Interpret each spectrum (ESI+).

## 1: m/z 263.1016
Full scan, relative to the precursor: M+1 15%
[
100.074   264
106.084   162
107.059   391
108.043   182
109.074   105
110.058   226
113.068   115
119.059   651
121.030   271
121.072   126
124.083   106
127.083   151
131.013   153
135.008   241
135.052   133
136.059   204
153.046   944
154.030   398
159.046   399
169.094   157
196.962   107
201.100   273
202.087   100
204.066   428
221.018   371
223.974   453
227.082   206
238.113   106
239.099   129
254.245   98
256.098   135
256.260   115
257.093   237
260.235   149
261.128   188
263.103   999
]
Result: Precursor loses 2 H2O to 227.082. By mass alone: 119.059 C7H7N2+, 107.059 C6H7N2+. It comes off at 0.8 min. Collision energy 19.

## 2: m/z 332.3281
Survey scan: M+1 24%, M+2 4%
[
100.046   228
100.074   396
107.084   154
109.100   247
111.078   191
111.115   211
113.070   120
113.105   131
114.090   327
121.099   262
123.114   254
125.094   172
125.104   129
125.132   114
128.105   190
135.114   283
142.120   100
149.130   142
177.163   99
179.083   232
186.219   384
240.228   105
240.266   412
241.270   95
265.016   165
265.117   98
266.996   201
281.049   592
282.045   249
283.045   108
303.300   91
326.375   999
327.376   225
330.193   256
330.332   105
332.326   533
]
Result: By mass alone: 125.132 C9H17+, 113.070 C5H9N2O+, 109.100 C8H13+, 107.084 C8H11+. It comes off at 1.0 min. Collision energy 24.

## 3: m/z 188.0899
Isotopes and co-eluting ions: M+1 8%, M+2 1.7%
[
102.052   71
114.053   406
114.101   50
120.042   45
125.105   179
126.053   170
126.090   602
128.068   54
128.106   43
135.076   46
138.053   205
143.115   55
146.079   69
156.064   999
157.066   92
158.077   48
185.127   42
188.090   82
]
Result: Ion formula probably C8H14NO4+. It comes off at 1.2 min. Collision energy 13.
Peaks:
126.053 = C6H8NO2+
126.090 = C7H12NO+
138.053 = C7H8NO2+
146.079 = C6H12NO3+
156.064 = C7H10NO3+
188.090 = C8H14NO4+ precursor

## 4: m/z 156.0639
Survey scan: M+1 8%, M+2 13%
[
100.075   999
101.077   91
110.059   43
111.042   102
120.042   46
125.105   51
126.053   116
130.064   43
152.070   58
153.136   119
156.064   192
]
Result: Ion formula probably C7H10NO3+. It comes off at 1.2 min. Collision energy 10.
Peaks:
100.075 = C5H10NO+
110.059 = C6H8NO+
120.042 = C7H6NO+
126.053 = C6H8NO2+
156.064 = C7H10NO3+ precursor

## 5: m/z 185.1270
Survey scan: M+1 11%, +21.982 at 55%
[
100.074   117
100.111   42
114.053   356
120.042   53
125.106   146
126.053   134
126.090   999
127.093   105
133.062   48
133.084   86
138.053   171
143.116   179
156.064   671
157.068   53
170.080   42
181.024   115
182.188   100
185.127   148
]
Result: Ion C9H17N2O2+, likely [M+H]+ of C9H16N2O2; structure open. Some main peaks are unassigned, so the spectrum may be mixed. It comes off at 1.2 min. Collision energy 12.

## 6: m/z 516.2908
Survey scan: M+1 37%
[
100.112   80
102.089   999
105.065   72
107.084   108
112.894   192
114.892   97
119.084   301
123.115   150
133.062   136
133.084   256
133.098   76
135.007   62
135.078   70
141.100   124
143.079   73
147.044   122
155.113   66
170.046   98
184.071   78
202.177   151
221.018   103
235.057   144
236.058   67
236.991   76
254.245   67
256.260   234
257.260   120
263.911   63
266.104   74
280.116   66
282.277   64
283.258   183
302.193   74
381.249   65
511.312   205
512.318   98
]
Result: By mass alone: 123.115 C9H15+, 100.112 C6H14N+. It comes off at 1.5 min. Collision energy 39.

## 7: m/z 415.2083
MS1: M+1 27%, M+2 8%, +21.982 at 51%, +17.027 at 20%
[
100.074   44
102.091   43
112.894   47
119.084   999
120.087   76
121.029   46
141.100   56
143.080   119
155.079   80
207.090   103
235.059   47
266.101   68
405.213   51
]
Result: Ion C24H31O6+, likely [M+H]+ of C24H30O6; structure open. It comes off at 1.8 min. Collision energy 31.
Candidates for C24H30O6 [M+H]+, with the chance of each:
Austinoneol, C=C1C2(C)CC3=C(C)C4(C=CC(=O)OC4(C)C)CCC3(C)C1(C(=O)OC)C(=O)C2O, p=14%
not listed, p=86%
Peaks:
119.084 = C9H11+
235.059 = C12H11O5+

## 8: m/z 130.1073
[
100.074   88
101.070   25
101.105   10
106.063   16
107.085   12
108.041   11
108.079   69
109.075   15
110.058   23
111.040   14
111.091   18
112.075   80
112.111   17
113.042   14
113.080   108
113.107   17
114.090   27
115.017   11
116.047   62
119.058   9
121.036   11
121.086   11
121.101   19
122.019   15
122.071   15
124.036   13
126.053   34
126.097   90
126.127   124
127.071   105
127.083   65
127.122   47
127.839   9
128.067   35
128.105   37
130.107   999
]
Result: Composition C4H12N5+; not identified further. This scan alone may not settle the call. The spectrum may be mixed. It comes off at 1.9 min. Collision energy 8.

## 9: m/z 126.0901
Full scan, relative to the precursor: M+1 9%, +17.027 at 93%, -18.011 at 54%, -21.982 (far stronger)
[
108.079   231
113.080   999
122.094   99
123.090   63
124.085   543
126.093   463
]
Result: Ion formula probably C7H12NO+. May be an in-source fragment. Some main peaks are unassigned, so the spectrum may be mixed. It comes off at 2.2 min. Collision energy 8.

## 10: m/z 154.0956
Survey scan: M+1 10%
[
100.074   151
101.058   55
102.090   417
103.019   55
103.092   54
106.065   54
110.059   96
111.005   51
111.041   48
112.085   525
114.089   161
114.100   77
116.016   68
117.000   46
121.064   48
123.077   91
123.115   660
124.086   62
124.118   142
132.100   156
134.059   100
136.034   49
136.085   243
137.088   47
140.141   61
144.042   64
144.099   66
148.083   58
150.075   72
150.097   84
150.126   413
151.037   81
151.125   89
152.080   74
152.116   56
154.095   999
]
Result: Precursor loses H2O to 136.085, C2H2O to 112.085. By mass alone: 136.085 C7H10N3+, 124.086 C6H10N3+, 112.085 C5H10N3+, 106.065 C7H8N+. It comes off at 2.2 min. Collision energy 10.

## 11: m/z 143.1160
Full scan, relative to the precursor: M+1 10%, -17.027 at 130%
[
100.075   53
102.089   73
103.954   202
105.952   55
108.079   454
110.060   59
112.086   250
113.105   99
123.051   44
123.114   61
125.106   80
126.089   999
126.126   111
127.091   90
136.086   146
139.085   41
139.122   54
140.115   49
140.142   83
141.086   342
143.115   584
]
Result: Precursor loses NH3 to 126.089, H2O + NH3 to 108.079. By mass alone: 125.106 C7H13N2+. It comes off at 2.2 min. Collision energy 9.

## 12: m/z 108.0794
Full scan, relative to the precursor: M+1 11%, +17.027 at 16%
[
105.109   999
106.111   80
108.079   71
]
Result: Ion formula probably C7H10N+. May be an in-source fragment. Some main peaks are unassigned, so the spectrum may be mixed. It comes off at 2.2 min. Collision energy 6.

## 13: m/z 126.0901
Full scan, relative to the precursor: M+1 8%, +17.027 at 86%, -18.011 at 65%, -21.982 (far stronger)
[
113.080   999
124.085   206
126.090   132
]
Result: Ion formula probably C7H12NO+. May be an in-source fragment. Some main peaks are unassigned, so the spectrum may be mixed. It comes off at 2.6 min. Collision energy 8.

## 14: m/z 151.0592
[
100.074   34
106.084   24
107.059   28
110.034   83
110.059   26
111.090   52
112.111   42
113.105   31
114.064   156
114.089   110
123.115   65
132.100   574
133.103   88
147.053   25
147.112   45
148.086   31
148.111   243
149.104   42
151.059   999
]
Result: By mass alone: 110.034 C4H4N3O+. It comes off at 2.8 min. Collision energy 10.

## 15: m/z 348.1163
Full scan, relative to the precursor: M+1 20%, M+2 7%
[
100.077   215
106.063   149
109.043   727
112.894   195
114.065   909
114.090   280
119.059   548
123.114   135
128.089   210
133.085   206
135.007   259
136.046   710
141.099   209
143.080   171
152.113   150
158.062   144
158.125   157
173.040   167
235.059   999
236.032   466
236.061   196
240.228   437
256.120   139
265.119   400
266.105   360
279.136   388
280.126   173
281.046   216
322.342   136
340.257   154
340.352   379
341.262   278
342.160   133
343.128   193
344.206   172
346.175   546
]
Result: By mass alone: 143.080 C6H11N2O2+, 119.059 C7H7N2+, 114.065 C4H8N3O+. It comes off at 3.0 min. Collision energy 25.

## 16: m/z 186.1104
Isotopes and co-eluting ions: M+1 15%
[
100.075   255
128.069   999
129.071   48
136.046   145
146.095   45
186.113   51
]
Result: Ion formula probably C9H16NO3+. It comes off at 3.6 min. Collision energy 12.
Candidates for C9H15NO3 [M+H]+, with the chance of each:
CC(=O)CC(C)NC1CCOC1=O (in silico), p=13%
CC(=O)CCN1CCCC1C(=O)O (in silico), p=4%
not listed, p=83%
Peaks:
100.075 = C5H10NO+
128.069 = C6H10NO2+
186.113 = C9H16NO3+ precursor

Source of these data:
Organism or sample type: Homo sapiens
MS platform: Agilent 6550 QTOF
Run details: method: HILIC positive mode; material: follicular fluid; clinical group: unexplained infertility; sample source: Follicular fluid; fertility status: UI
Data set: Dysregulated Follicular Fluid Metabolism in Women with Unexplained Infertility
